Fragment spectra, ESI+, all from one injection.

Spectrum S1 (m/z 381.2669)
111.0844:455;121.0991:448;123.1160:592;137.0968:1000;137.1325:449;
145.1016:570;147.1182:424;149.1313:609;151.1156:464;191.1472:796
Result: Fragments with one fitting formula: 145.1016 C11H13+, 137.1325 C10H17+, 137.0968 C9H13O+. Tentative formulas, best first: C19H41O5S+ 0.13. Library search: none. Eluted at 3.9 min.

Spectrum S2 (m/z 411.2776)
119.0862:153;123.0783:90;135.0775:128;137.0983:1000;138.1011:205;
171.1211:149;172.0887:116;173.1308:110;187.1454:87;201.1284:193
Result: Fragments with one fitting formula: 119.0862 C9H11+. No formula scored well. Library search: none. Eluted at 3.6 min.

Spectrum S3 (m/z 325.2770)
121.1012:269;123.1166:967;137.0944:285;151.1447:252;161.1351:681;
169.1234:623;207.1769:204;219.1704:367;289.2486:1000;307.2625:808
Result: Tentative composition C20H37O3+. A better scan would help confirm this. Some main peaks are unassigned, so the spectrum may be mixed. Eluted at 4.2 min.

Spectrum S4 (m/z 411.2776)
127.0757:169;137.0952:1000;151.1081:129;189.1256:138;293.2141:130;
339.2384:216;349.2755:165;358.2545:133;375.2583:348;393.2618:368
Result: Fragments with one fitting formula: 127.0757 C7H11O2+. No formula scored well. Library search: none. Eluted at 3.6 min.

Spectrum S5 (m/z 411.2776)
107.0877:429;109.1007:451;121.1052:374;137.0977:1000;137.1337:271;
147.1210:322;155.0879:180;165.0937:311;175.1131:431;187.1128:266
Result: Fragments with one fitting formula: 109.1007 C8H13+. No formula scored well. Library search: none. Eluted at 3.6 min.

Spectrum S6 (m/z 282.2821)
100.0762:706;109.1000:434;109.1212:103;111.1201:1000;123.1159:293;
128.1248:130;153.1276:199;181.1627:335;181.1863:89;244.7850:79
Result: Tentative composition C18H36NO+. A better scan would help confirm this. Confidence 0.88. Eluted at 5.2 min.
Peak assignments: 100.0762 = C5H10NO+ | 109.1000 = C8H13+ | 123.1159 = C9H15+ | 153.1276 = C10H17O+

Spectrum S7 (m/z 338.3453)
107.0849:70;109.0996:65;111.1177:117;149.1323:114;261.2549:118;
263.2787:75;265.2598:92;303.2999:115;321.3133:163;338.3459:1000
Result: Fragments with one fitting formula: 111.1177 C8H15+, 107.0849 C8H11+. No formula scored well. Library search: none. Eluted at 6.1 min.

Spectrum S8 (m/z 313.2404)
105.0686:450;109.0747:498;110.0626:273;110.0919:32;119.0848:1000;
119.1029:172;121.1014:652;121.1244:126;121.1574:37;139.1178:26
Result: Fragments with one fitting formula: 121.1014 C9H13+. Tentative formulas, best first: C19H29N4+ 0.40. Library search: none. Eluted at 3.5 min.

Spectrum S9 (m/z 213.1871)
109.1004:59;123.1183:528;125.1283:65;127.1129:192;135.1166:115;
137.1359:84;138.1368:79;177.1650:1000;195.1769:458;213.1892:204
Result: Tentative composition C13H25O2+. A better scan would help confirm this. Eluted at 3.4 min.

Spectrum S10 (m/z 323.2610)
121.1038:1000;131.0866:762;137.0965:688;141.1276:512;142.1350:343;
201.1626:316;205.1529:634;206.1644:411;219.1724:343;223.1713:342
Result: Tentative composition C20H35O3+. A better scan would help confirm this. Eluted at 4.3 min.

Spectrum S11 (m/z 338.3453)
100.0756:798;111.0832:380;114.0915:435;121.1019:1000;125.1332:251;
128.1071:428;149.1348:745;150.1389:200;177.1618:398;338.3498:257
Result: Likely the lipid FA 22:1 amide (C22H43NO, [M+H]+). A better scan would help confirm this. Confidence 0.79. Eluted at 6.1 min.
Peak assignments: 100.0756 = C5H10NO+ | 114.0915 = C6H12NO+ | 121.1019 = C9H13+ | 125.1332 = C9H17+ | 128.1071 = C7H14NO+

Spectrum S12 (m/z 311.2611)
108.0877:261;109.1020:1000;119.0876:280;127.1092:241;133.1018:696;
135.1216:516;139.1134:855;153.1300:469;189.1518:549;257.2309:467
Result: Fragments with one fitting formula: 109.1020 C8H13+. No formula scored well. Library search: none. Eluted at 4.0 min.

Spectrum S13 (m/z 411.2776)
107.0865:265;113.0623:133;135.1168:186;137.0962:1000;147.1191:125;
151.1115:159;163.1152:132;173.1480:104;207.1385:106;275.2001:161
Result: Fragments with one fitting formula: 135.1168 C10H15+, 107.0865 C8H11+. No formula scored well. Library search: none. Eluted at 3.6 min.

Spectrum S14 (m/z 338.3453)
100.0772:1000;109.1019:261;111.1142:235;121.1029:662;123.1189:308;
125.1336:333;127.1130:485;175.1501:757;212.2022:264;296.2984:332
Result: Tentative composition C22H44NO+. A better scan would help confirm this. Some main peaks are unassigned, so the spectrum may be mixed. Eluted at 6.2 min.

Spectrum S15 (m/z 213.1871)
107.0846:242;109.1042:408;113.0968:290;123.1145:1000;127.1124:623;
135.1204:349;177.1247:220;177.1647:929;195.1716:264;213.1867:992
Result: Losses from the precursor: 2 H2O to 177.1647. Fragments with one fitting formula: 127.1124 C8H15O+, 113.0968 C7H13O+. No formula scored well. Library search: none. Eluted at 3.4 min.

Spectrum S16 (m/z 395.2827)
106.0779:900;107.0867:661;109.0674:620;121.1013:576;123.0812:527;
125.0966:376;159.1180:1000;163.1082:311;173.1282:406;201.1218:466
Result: Fragments with one fitting formula: 125.0966 C8H13O+, 123.0812 C8H11O+, 121.1013 C9H13+. No formula scored well. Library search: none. Eluted at 4.0 min.

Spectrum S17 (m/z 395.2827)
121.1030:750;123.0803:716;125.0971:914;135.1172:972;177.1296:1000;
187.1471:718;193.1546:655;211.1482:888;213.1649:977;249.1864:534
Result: Fragments with one fitting formula: 135.1172 C10H15+, 125.0971 C8H13O+. No formula scored well. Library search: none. Eluted at 4.1 min.

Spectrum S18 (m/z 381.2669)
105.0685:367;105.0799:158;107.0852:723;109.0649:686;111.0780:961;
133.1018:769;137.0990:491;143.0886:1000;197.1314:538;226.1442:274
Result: Fragments with one fitting formula: 133.1018 C10H13+, 107.0852 C8H11+. No formula scored well. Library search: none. Eluted at 3.9 min.

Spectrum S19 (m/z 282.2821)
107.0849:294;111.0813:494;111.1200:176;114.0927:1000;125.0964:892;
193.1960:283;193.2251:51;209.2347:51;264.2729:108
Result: Tentative composition C18H36NO+. A better scan would help confirm this. Confidence 0.85. Eluted at 5.3 min.
Peak assignments: 107.0849 = C8H11+ | 111.0813 = C7H11O+ | 125.0964 = C8H13O+ | 193.1960 = C14H25+

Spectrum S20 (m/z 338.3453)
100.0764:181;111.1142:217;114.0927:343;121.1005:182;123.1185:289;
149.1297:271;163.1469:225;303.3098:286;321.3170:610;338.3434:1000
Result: Likely the lipid FA 22:1 amide (C22H43NO, [M+H]+). A better scan would help confirm this. Confidence 0.79. Eluted at 6.2 min.
Peak assignments: 100.0764 = C5H10NO+ | 121.1005 = C9H13+ | 163.1469 = C12H19+ | 321.3170 = C22H41O+ | 338.3434 = C22H44NO+ precursor

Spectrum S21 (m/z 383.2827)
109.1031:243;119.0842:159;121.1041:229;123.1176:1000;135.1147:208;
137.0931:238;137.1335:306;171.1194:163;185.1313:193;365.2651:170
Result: Fragments with one fitting formula: 123.1176 C9H15+. No formula scored well. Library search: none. Eluted at 3.9 min.

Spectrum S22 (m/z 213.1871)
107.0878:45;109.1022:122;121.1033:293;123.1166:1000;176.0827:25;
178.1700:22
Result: Likely formula C13H24O2 ([M+H]+, ion C13H25O2+). A better scan would help confirm this. Confidence 0.74. Eluted at 3.4 min.
Possible structures for C13H24O2 [M+H]+ (probability): delta-Tridecalactone, CCCCCCCCC1CCCC(=O)O1 (0.21) | 10-Methyldodecan-4-olide, CCC(C)CCCCCC1CCC(=O)O1 (0.05) | 5-(5-methyloctyl)oxolan-2-one, CCCC(C)CCCCC1CCC(=O)O1 (0.03) | not listed (0.71)
Peak assignments: 123.1166 = C9H15+

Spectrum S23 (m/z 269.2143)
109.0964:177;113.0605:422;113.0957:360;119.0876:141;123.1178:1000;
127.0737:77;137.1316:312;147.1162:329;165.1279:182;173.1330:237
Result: No formula scored well. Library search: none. Eluted at 3.6 min.

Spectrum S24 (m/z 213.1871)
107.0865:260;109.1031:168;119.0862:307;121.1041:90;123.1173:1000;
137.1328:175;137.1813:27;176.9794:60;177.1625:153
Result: Tentative composition C13H25O2+. A better scan would help confirm this. Confidence 0.60. Eluted at 3.4 min.
Possible structures for C13H24O2 [M+H]+ (probability): delta-Tridecalactone, CCCCCCCCC1CCCC(=O)O1 (0.16) | 10-Methyldodecan-4-olide, CCC(C)CCCCCC1CCC(=O)O1 (0.03) | not listed (0.81)
Peak assignments: 107.0865 = C8H11+ | 123.1173 = C9H15+ | 137.1328 = C10H17+ | 177.1625 = C13H21+

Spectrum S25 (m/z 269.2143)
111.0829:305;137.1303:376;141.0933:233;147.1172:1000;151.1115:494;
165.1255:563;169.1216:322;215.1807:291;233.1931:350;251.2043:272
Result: Losses from the precursor: 2 H2O to 233.1931, 3 H2O to 215.1807. No formula scored well. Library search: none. Eluted at 3.6 min.

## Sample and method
Organism: Salinispora mooreana
Mass spectrometer: 6520 Quadrupole Time-of-Flight LC/MS
Preparation in this study: Cultures grown in A1 medium, extracted with ethyl acetate at day 7 and 12; LC-MS on an Agilent 6520 Q-TOF, positive ionization.
Study design: Twenty-one Salinispora strains were grown in A1 medium in triplicate and extracted with ethyl acetate after 7 and 12 days of culture. The study profiles chemical diversity (chemotyping) across species and strains, with medium blanks as controls.
Sample: medium: A1 medium; extract: ethyl acetate; setting: isolation site: Palau; time: day 12; strain: CNS_237
Study: Salinispora chemotyping project
